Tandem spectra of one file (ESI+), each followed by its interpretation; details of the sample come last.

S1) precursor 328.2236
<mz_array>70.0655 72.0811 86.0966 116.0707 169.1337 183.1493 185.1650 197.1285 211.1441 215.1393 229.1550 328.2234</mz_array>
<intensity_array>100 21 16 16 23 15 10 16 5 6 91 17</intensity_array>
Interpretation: [M+H]+ of C16H29N3O4; a weak lead is Diprotin B, CC(C)CC(NC(=O)C1CCCN1C(=O)C(N)C(C)C)C(=O)O or something close to it. Class: Carboxylic acids and derivatives. Estimated probability 0.52. Observed at 2.0 min.
Peak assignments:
- 70.0655 C4H8N+
- 72.0811 C4H10N+
- 86.0966 C5H12N+
- 116.0707 C5H10NO2+
- 169.1337 C9H17N2O+
- 183.1493 C10H19N2O+
- 185.1650 C10H21N2O+
- 197.1285 C10H17N2O2+
- 211.1441 C11H19N2O2+
- 215.1393 C10H19N2O3+
- 229.1550 C11H21N2O3+ (C5H9NO lost)
- 328.2234 precursor
Candidates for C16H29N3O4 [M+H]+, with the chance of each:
- Diprotin B, CC(C)CC(NC(=O)C1CCCN1C(=O)C(N)C(C)C)C(=O)O (30%)
- CCC(C)C(NC(=O)C1CCCN1C(=O)C(N)C(C)C)C(=O)O (11%)
- something else (59%)

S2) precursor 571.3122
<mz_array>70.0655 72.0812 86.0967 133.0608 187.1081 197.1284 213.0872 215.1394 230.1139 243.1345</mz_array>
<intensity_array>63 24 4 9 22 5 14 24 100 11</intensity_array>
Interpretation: Fragments with one fitting formula: 72.0812 C4H10N+, 70.0655 C4H8N+. Possible markers: 70.0655 (proline immonium). Observed at 2.0 min.

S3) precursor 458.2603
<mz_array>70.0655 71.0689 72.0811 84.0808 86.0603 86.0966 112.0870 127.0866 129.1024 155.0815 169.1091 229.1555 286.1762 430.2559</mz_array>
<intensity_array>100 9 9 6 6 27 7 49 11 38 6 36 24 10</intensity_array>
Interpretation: Fragments with one fitting formula: 155.0815 C7H11N2O2+, 129.1024 C6H13N2O+, 127.0866 C6H11N2O+, 112.0870 C5H10N3+, 86.0966 C5H12N+, 86.0603 C4H8NO+, 84.0808 C5H10N+, 72.0811 C4H10N+, 70.0655 C4H8N+. Possible markers: 86.0966 (leucine or isoleucine immonium), 70.0655 (proline immonium). Observed at 2.1 min.

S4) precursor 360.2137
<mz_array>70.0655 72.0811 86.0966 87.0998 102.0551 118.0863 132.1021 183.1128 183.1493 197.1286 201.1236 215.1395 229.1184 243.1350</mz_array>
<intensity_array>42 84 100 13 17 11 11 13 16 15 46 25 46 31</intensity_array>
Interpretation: C16H30N3O6+; most likely C16H29N3O6 as [M+H]+. No structure assigned. Estimated probability 0.98. Observed at 2.1 min.
Peak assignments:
- 70.0655 C4H8N+
- 72.0811 C4H10N+
- 86.0966 C5H12N+
- 102.0551 C4H8NO2+
- 118.0863 C5H12NO2+
- 132.1021 C6H14NO2+
- 183.1128 C9H15N2O2+
- 183.1493 C10H19N2O+
- 197.1286 C10H17N2O2+
- 201.1236 C9H17N2O3+
- 215.1395 C10H19N2O3+
- 229.1184 C10H17N2O4+
- 243.1350 C11H19N2O4+
Candidates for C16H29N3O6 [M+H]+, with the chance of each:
- Val-Glu-Ile, CCC(C)C(NC(=O)C(CCC(=O)O)NC(=O)C(N)C(C)C)C(=O)O (7%)
- Glu-Val-Ile, CCC(C)C(NC(=O)C(NC(=O)C(N)CCC(=O)O)C(C)C)C(=O)O (3%)
- something else (90%)

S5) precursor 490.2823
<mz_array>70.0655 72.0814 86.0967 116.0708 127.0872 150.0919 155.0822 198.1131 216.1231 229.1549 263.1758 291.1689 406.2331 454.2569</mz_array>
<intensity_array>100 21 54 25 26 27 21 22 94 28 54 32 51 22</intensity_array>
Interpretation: Fragments with one fitting formula: 155.0822 C7H11N2O2+, 150.0919 C9H12NO+, 127.0872 C6H11N2O+, 116.0708 C5H10NO2+, 86.0967 C5H12N+, 72.0814 C4H10N+, 70.0655 C4H8N+. Possible markers: 86.0967 (leucine or isoleucine immonium), 70.0655 (proline immonium). Observed at 2.1 min.

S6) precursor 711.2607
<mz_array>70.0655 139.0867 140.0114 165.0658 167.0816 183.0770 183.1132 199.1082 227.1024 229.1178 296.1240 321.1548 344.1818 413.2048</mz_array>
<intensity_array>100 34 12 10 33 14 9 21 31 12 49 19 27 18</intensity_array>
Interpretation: Fragments with one fitting formula: 167.0816 C8H11N2O2+, 139.0867 C7H11N2O+, 70.0655 C4H8N+. Possible markers: 70.0655 (proline immonium). Observed at 2.1 min.

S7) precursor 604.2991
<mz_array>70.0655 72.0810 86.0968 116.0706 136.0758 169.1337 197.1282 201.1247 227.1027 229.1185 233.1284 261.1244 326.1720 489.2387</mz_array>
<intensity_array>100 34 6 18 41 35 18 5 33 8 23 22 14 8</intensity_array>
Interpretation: Likely beta-casochemotide-1, CC(C)C(NC(=O)C1CCCN1C(=O)C(N)Cc1ccc(O)cc1)C(=O)NC(CCC(=O)O)C(=O)N1CCCC1C(=O)O or a close isomer (C29H41N5O9, [M+H]+). Class: Polypeptides. Estimated probability 0.76. Observed at 2.1 min.
Peak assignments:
- 70.0655 C4H8N+
- 72.0810 C4H10N+
- 86.0968 C5H12N+
- 116.0706 C5H10NO2+
- 136.0758 C8H10NO+
- 169.1337 C9H17N2O+
- 197.1282 C10H17N2O2+
- 227.1027 C10H15N2O4+
- 229.1185 C10H17N2O4+
- 233.1284 C13H17N2O2+
- 261.1244 C14H17N2O3+
- 326.1720 C15H24N3O5+
Candidates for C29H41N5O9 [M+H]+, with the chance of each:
- beta-casochemotide-1, CC(C)C(NC(=O)C1CCCN1C(=O)C(N)Cc1ccc(O)cc1)C(=O)NC(CCC(=O)O)C(=O)N1CCCC1C(=O)O (76%)
- something else (24%)

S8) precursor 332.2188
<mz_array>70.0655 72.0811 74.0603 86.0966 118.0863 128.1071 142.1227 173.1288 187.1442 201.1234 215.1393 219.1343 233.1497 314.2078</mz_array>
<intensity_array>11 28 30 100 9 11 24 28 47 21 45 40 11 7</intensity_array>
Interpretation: [M+H]+ of C15H29N3O5; a weak lead is Ile-Thr-Val, CCC(C)C(N)C(=O)NC(C(=O)NC(C(=O)O)C(C)C)C(C)O or something close to it. Class: Polypeptides. Estimated probability 0.52. Observed at 2.1 min.
Peak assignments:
- 70.0655 C4H8N+
- 72.0811 C4H10N+
- 74.0603 C3H8NO+
- 86.0966 C5H12N+
- 118.0863 C5H12NO2+
- 128.1071 C7H14NO+
- 142.1227 C8H16NO+
- 173.1288 C8H17N2O2+
- 187.1442 C9H19N2O2+
- 201.1234 C9H17N2O3+
- 215.1393 C10H19N2O3+
- 219.1343 C9H19N2O4+
- 233.1497 C10H21N2O4+ (C5H9NO lost)
- 314.2078 C15H28N3O4+ (H2O lost)
Candidates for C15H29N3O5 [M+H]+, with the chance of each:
- Ile-Thr-Val, CCC(C)C(N)C(=O)NC(C(=O)NC(C(=O)O)C(C)C)C(C)O (41%)
- Leu-Thr-Val, CC(C)CC(N)C(=O)NC(C(=O)NC(C(=O)O)C(C)C)C(C)O (7%)
- something else (52%)

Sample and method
Mass spectrometer: Q Exactive
Preparation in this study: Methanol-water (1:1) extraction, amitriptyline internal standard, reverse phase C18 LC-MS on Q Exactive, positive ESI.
Setting: anaerobic
Extract: methanol-water (1:1)
Time: 0 h
Treatment: phloretin
Medium: diluted BHI
Run type: medium control
Method: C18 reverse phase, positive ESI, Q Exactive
Title: Bacteroides thetaiotaomicron
MassIVE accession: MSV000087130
